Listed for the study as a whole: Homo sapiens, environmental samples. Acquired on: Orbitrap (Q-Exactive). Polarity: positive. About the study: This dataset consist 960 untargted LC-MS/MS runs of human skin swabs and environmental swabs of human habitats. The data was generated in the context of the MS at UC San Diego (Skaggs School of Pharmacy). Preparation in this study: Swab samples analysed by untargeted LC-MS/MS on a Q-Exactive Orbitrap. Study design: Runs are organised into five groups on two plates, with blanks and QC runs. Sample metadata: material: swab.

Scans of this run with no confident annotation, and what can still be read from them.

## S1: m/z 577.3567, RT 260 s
87.0445/2.43
89.0602/6.47 = C4H9O2+
101.0600/2.33
133.0859/4.15
227.1270/2.22
505.3340/65.67 = C24H50NaO9+ loss of C3H4O2
506.3375/21.95
507.3389/2.74
577.3551/100.00 = precursor
Identity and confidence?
Likely formula C27H54O11 ([M+Na]+, ion C27H54NaO11+). Another ion of the same compound would help confirm this.

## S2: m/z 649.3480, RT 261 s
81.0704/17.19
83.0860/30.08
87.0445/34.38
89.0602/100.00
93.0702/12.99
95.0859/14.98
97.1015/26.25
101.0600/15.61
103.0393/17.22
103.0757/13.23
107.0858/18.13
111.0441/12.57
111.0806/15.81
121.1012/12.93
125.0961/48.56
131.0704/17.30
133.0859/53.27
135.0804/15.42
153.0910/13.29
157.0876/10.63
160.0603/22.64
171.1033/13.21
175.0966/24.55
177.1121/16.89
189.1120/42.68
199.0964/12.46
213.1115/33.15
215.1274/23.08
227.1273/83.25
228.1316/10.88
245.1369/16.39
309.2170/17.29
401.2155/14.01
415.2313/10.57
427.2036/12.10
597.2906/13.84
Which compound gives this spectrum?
By mass alone: 131.0704 C6H11O3+, 121.1012 C9H13+, 111.0806 C7H11O+, 107.0858 C8H11+, 103.0757 C5H11O2+, 103.0393 C4H7O3+, 101.0600 C5H9O2+, 97.1015 C7H13+, 95.0859 C7H11+, 93.0702 C7H9+, 89.0602 C4H9O2+, 87.0445 C4H7O2+, 83.0860 C6H11+, 81.0704 C6H9+.

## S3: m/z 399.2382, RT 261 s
79.0547/11.29 = C6H7+
81.0704/32.84 = C6H9+
83.0860/38.53 = C6H11+
85.0654/8.84 = C5H9O+
89.0601/15.48 = C4H9O2+
91.0546/9.00 = C7H7+
93.0703/18.64 = C7H9+
95.0859/25.39 = C7H11+
97.1015/60.89 = C7H13+
99.0445/11.22 = C5H7O2+
101.0600/9.03 = C5H9O2+
107.0858/25.29 = C8H11+
109.1014/100.00 = C8H13+
110.1048/8.73
111.0805/16.97 = C7H11O+
119.0856/13.78 = C9H11+
121.1013/10.41 = C9H13+
123.0805/8.73 = C8H11O+
123.1169/9.76 = C9H15+
125.0961/76.90 = C8H13O+
133.1010/8.80
135.0803/15.44 = C9H11O+
137.0960/10.70 = C9H13O+
143.1082/10.27
153.0928/9.22
155.1064/12.62 = C9H15O2+
171.1032/10.91
173.1172/24.06 = C9H17O3+
175.0983/9.81
185.0983/11.42
189.1118/58.40 = C9H17O4+
226.2160/16.20
227.1273/43.04 = C12H19O4+
240.2324/9.81
337.0987/19.63
399.2374/72.17 = precursor
Identity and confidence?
Likely formula C21H34O7 ([M+H]+, ion C21H35O7+).
